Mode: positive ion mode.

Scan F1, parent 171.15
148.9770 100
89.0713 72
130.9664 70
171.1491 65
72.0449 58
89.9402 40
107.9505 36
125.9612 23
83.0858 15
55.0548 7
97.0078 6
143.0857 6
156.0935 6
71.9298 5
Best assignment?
Fragments with one fitting formula: 89.0713 C3H9N2O+, 83.0858 C6H11+, 72.0449 C3H6NO+, 55.0548 C4H7+. Formula: undetermined. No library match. Retention time: 3.1 min.

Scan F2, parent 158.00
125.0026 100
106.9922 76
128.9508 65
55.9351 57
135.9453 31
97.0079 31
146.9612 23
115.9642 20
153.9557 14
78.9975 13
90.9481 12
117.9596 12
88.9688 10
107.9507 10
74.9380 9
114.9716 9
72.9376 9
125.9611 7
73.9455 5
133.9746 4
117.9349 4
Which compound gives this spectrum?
Reads as inorganic or metal-containing ion. Estimated probability 0.80. Retention time: 3.1 min.

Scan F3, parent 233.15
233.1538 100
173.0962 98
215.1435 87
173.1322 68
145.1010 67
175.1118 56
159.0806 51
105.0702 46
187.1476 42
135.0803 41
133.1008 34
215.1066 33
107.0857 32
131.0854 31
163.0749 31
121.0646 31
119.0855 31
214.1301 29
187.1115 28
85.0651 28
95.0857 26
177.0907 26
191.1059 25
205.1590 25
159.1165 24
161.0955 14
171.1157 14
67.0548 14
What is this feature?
Fragments with one fitting formula: 107.0857 C8H11+, 95.0857 C7H11+, 85.0651 C5H9O+, 67.0548 C5H7+. Formula: undetermined. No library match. Retention time: 3.0 min.

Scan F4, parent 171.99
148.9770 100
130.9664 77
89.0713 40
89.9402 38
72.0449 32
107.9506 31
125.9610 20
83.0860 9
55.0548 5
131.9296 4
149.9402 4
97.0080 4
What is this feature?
Reads as inorganic or metal-containing ion. Estimated probability 0.80. Retention time: 3.1 min.

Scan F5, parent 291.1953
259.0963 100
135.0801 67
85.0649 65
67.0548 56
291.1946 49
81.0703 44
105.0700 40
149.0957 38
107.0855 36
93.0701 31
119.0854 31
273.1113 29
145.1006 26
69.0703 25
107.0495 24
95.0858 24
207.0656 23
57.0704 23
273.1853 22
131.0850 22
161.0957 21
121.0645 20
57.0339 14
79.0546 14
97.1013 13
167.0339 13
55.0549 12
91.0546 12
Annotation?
Fragments with one fitting formula: 131.0850 C10H11+, 119.0854 C9H11+, 107.0855 C8H11+, 107.0495 C7H7O+, 105.0700 C8H9+, 97.1013 C7H13+, 95.0858 C7H11+, 93.0701 C7H9+, 91.0546 C7H7+, 85.0649 C5H9O+, 81.0703 C6H9+, 79.0546 C6H7+, 69.0703 C5H9+, 67.0548 C5H7+, 57.0704 C4H9+, 57.0339 C3H5O+, 55.0549 C4H7+. Formula: undetermined. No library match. Retention time: 3.1 min.

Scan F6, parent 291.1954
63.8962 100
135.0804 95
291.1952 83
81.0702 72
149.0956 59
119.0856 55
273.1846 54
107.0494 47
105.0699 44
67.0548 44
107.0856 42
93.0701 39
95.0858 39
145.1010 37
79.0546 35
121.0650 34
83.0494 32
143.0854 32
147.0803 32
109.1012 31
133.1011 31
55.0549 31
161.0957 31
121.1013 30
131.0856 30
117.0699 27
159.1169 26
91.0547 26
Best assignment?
Fragments with one fitting formula: 143.0854 C11H11+, 131.0856 C10H11+, 121.0650 C8H9O+, 119.0856 C9H11+, 117.0699 C9H9+, 109.1012 C8H13+, 107.0856 C8H11+, 107.0494 C7H7O+, 105.0699 C8H9+, 95.0858 C7H11+, 93.0701 C7H9+, 91.0547 C7H7+, 83.0494 C5H7O+, 81.0702 C6H9+, 79.0546 C6H7+, 67.0548 C5H7+, 55.0549 C4H7+. Often a marker: 91.0547 (benzyl or tropylium); isomers are possible. Formula: undetermined. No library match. Retention time: 3.1 min.

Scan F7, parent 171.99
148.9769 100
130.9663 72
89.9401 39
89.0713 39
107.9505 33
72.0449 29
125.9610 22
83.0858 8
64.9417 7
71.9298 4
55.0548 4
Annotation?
Reads as inorganic or metal-containing ion. Estimated probability 0.80. Retention time: 3.1 min.

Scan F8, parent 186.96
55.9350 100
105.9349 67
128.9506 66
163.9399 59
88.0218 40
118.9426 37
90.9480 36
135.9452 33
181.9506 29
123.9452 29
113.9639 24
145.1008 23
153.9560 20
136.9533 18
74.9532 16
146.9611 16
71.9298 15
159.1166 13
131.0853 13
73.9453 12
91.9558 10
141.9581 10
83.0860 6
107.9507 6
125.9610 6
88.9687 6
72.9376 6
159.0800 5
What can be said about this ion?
Reads as inorganic or metal-containing ion. Estimated probability 0.80. Retention time: 3.1 min.

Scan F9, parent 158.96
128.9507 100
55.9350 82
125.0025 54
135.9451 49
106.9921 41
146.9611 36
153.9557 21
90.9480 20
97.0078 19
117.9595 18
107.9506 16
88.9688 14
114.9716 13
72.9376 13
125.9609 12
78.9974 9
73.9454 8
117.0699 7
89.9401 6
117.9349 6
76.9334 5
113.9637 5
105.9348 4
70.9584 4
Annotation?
Reads as inorganic or metal-containing ion. Estimated probability 0.80. Retention time: 3.1 min.

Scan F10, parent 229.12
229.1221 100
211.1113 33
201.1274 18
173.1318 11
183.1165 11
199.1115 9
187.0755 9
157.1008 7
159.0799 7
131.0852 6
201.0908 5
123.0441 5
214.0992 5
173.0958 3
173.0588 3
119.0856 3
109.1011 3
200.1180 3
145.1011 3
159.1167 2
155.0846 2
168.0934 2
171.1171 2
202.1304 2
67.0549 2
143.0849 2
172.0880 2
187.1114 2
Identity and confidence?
Fragments with one fitting formula: 157.1008 C12H13+, 143.0849 C11H11+, 131.0852 C10H11+, 119.0856 C9H11+, 109.1011 C8H13+, 67.0549 C5H7+. Formula: undetermined. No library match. Retention time: 3.1 min.

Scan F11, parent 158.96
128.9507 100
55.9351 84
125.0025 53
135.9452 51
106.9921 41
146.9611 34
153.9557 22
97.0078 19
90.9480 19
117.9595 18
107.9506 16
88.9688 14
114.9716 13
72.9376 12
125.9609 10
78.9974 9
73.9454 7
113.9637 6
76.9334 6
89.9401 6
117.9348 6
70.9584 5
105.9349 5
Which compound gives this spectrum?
Reads as inorganic or metal-containing ion. Estimated probability 0.80. Retention time: 3.1 min.

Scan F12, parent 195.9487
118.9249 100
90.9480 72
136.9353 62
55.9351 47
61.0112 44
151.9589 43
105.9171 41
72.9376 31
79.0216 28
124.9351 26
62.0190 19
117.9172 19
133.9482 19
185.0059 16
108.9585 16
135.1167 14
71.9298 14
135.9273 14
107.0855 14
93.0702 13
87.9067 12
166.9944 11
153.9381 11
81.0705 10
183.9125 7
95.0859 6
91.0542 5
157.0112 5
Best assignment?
Reads as inorganic or metal-containing ion. Estimated probability 0.80. Retention time: 3.0 min.

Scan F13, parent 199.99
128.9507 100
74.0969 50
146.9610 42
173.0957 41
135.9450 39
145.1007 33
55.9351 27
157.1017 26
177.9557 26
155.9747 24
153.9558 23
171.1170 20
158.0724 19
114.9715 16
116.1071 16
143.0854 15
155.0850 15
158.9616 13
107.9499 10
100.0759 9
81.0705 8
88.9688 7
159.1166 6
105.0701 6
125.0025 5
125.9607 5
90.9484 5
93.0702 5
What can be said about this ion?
Likely iron adduct ion: FeC4H13O3Cl+. Estimated probability 0.94. Retention time: 3.0 min.

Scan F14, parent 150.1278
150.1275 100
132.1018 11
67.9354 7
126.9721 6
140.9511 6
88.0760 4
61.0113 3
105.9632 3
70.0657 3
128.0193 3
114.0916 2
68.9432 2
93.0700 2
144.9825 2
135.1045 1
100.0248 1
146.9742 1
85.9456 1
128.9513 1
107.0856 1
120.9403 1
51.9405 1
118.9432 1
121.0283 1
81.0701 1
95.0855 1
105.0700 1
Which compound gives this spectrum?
Fragments with one fitting formula: 107.0856 C8H11+, 105.0700 C8H9+, 95.0855 C7H11+, 93.0700 C7H9+, 81.0701 C6H9+, 70.0657 C4H8N+. Often a marker: 70.0657 (proline immonium); isomers are possible. Formula: undetermined. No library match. Retention time: 3.2 min.

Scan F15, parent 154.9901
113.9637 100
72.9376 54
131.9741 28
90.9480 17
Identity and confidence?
Reads as inorganic or metal-containing ion. Estimated probability 0.80. Retention time: 3.1 min.

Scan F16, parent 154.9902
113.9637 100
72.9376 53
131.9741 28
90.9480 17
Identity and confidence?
Reads as inorganic or metal-containing ion. Estimated probability 0.80. Retention time: 3.1 min.

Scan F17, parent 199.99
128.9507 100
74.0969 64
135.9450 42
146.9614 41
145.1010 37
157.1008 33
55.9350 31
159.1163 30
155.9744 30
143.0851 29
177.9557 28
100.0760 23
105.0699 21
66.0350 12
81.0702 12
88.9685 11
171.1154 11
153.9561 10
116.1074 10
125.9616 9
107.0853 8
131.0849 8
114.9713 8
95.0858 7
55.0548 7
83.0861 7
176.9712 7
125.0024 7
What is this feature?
Likely iron adduct ion: FeC4H13O3Cl+. Estimated probability 0.94. Retention time: 3.2 min.

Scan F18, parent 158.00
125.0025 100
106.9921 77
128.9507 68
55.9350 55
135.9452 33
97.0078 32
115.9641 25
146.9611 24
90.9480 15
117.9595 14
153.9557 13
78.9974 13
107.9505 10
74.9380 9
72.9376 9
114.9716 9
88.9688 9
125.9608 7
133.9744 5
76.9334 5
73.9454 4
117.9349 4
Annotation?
Reads as inorganic or metal-containing ion. Estimated probability 0.80. Retention time: 3.1 min.

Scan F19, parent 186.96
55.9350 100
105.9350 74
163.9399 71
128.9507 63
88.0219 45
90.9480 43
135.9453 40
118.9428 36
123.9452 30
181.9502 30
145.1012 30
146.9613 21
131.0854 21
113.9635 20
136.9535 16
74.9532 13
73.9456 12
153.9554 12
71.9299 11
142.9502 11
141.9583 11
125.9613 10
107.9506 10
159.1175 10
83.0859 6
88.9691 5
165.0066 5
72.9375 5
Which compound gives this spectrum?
Reads as inorganic or metal-containing ion. Estimated probability 0.80. Retention time: 3.1 min.

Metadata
Species: Euphorbiaceae
Acquired on: Q-Exactive Plus
Preparation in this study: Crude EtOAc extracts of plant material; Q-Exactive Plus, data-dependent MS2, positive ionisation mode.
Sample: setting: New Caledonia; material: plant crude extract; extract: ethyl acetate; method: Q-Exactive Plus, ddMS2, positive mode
Title: New Caledonian Euphorbiaceae part1
